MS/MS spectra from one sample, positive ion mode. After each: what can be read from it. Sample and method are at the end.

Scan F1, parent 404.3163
404.322,0.10
376.124,0.14
363.206,0.10
361.212,0.07
339.829,0.08
293.140,0.07
285.267,0.13
285.240,0.10 C17H33O3+
277.063,0.10
255.134,0.11
253.197,0.09
232.126,0.08
166.089,0.27
149.019,0.10
131.051,0.09
121.933,0.09
121.085,0.18
120.080,1.00 C8H10N+
109.102,0.09 C8H13+
107.053,0.04
95.086,0.12 C7H11+
91.055,0.16 C7H7+
Assignment: Tentatively Phe-C16:0, CCCCCCCCCCCCCCCC(=O)NC(Cc1ccccc1)C(=O)O or a related isomer (C25H41NO3, [M+H]+). Class: Carboxylic acids and derivatives. Confidence 0.59. Eluted at 8.8 min.
Possible structures for C25H41NO3 [M+H]+ (probability): Phe-C16:0, CCCCCCCCCCCCCCCC(=O)NC(Cc1ccccc1)C(=O)O: 0.59; not listed: 0.41

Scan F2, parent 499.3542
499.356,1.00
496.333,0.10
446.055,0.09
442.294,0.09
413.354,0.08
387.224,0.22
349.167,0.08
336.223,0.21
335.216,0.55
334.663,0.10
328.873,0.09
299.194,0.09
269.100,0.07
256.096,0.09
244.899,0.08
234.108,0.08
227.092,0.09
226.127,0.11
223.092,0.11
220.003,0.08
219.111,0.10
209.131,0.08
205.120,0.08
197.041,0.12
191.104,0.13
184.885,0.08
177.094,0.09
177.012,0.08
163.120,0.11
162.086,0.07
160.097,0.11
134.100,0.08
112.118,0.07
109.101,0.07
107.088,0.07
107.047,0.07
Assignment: Precursor loses C3H2O3 to 413.354. By mass alone: 109.101 C8H13+. No confident formula. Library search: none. Eluted at 8.9 min.

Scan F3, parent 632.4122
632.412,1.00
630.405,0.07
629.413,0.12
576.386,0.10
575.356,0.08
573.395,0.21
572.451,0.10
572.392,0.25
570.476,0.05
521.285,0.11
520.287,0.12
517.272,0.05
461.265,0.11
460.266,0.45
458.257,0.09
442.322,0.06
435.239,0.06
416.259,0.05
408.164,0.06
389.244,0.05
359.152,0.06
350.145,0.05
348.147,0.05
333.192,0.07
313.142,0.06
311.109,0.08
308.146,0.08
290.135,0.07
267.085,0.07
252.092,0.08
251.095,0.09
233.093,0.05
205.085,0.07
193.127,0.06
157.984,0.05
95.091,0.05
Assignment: Precursor loses C2H4O2 to 572.392. No confident formula. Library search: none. Eluted at 9.0 min.

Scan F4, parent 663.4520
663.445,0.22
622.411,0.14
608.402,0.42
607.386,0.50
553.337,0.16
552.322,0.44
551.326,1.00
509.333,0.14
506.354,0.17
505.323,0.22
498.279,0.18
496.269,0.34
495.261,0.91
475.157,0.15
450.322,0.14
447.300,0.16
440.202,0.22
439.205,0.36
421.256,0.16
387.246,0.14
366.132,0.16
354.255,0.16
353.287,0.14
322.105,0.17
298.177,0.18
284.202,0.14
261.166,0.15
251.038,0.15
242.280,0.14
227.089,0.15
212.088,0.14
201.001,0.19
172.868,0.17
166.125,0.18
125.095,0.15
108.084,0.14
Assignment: Tentatively Tris(2,4-di-tert-butylphenyl)phosphate, CC(C)(C)c1ccc(OP(=O)(Oc2ccc(C(C)(C)C)cc2C(C)(C)C)Oc2ccc(C(C)(C)C)cc2C(C)(C)C)c(C(C)(C)C)c1 or a related isomer (C42H63O4P, [M+H]+). Eluted at 9.0 min.

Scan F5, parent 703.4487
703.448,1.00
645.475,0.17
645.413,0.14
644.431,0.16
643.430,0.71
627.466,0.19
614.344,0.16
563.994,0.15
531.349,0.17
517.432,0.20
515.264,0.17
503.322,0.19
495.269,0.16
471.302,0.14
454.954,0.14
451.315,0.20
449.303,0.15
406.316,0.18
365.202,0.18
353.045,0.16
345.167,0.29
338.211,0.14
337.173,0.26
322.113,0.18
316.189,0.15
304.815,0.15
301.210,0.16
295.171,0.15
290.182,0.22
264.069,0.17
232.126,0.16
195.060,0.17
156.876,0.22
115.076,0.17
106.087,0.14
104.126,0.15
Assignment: By mass alone: 115.076 C6H11O2+, 106.087 C4H12NO2+. No confident formula. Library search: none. Eluted at 9.1 min.

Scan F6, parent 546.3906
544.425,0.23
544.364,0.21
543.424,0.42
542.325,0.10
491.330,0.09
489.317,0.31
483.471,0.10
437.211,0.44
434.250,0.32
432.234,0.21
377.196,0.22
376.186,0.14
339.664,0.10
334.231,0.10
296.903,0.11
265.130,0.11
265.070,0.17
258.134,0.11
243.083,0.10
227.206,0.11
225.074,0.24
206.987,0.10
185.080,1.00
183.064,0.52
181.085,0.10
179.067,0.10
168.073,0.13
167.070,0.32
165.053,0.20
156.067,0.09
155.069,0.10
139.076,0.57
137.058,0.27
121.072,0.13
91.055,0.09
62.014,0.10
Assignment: By mass alone: 139.076 C8H11O2+, 91.055 C7H7+. No confident formula. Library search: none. Eluted at 9.5 min.

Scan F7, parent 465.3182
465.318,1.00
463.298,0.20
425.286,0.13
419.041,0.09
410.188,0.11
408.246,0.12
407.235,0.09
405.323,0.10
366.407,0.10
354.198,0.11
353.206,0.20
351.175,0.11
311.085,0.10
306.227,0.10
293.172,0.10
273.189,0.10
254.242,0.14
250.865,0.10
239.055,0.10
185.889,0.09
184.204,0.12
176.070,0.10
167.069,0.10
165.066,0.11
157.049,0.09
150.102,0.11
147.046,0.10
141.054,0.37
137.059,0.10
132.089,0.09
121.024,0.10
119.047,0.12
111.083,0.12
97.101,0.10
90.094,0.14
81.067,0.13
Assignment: By mass alone: 97.101 C7H13+. No confident formula. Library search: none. Eluted at 9.6 min.

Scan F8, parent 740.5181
740.515,1.00 precursor
738.454,0.41
737.988,0.11
737.446,0.24
714.506,0.31
713.513,0.38 C38H75NaO8P+
697.479,0.14 C37H71NaO8P+
677.529,0.12
654.475,0.16
617.557,0.12
602.884,0.12
602.435,0.13
601.369,0.18
599.502,0.13 C37H68NaO4+
577.505,0.15
554.424,0.11
484.171,0.13
482.309,0.12
468.295,0.15
399.251,0.14
369.163,0.12
362.164,0.26
347.216,0.11 C19H32NaO4+
344.163,0.12
335.166,0.12
326.782,0.12
313.291,0.12 C23H37+
311.159,0.13
280.146,0.11
263.185,0.11 C13H27O5+
219.103,0.12
189.074,0.12
164.009,0.25
117.091,0.12 C6H13O2+
86.095,0.11 C5H12N+
53.011,0.11
Assignment: Best ion formula, uncertain: C39H76NNaO8P+. This scan alone may not settle the call. Confidence 0.74. Eluted at 9.6 min.

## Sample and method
Species: Pseudomonas aeruginosa
Mass spectrometer: maXis
Preparation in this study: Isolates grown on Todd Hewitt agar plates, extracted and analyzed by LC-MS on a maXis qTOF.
Medium: Todd Hewitt agar
Material: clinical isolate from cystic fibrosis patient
Title: CF Strains Todd Hewitt Agar
